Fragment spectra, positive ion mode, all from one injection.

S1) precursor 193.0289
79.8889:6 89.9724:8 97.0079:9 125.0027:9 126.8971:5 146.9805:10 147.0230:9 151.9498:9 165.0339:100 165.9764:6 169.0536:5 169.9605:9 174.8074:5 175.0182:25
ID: Precursor loses H2O to 175.0182, CO to 165.0339. Eluted at 44.0 min.

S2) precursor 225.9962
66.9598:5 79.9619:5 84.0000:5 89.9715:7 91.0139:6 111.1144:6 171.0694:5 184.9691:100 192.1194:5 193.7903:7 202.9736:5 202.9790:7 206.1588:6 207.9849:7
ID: Likely iron adduct ion: FeC11H8NO+. Estimated probability 0.54. Eluted at 44.4 min.

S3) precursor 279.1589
149.0233:100[C8H5O3+] 205.0856:5[C12H13O3+ (loss of C4H10O)]
ID: Tentative composition C16H23O4+. This scan alone may not settle the call. Estimated probability 0.63. Eluted at 44.7 min.
Chance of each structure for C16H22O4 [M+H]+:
- Dibutyl phthalate, CCCCOC(=O)c1ccccc1C(=O)OCCCC (0.16)
- Diisobutyl phthalate, CC(C)COC(=O)c1ccccc1C(=O)OCC(C)C (0.04)
- none of these (0.80)

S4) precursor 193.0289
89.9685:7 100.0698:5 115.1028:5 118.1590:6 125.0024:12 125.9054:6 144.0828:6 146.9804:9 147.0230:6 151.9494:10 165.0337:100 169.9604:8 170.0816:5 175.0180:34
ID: Formula candidates: C5H9N2O4S+, score 0.72. The first would be C5H8N2O4S as [M+H]+. Under C5H9N2O4S+: fragments: 175.0180 C5H7N2O3S+, 165.0337 C4H9N2O3S+, 147.0230 C4H7N2O2S+. Precursor loses H2O to 175.0180, CO to 165.0337. Eluted at 44.7 min.

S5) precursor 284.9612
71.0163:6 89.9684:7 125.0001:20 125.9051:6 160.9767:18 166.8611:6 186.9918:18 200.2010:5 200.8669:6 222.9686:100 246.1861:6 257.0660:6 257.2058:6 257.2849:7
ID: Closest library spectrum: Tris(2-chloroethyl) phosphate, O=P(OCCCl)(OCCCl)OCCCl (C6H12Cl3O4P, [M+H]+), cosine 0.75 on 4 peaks; too weak to name it. Eluted at 44.7 min.

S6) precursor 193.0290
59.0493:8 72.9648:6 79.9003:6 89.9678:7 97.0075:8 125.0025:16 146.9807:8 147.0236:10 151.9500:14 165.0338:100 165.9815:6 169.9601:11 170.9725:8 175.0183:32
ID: Precursor loses H2O to 175.0183, CO to 165.0338, CH2O2 to 147.0236. Eluted at 45.7 min.

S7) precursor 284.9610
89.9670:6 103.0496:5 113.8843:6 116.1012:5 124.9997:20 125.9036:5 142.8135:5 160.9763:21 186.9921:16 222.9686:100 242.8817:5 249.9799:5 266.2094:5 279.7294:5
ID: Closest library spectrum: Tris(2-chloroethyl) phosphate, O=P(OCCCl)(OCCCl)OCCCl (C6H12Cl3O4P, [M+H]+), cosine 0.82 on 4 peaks; too weak to name it. Eluted at 45.8 min.

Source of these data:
Species: Rhodococcus erythropolis
This injection: strain: KRD175
Title: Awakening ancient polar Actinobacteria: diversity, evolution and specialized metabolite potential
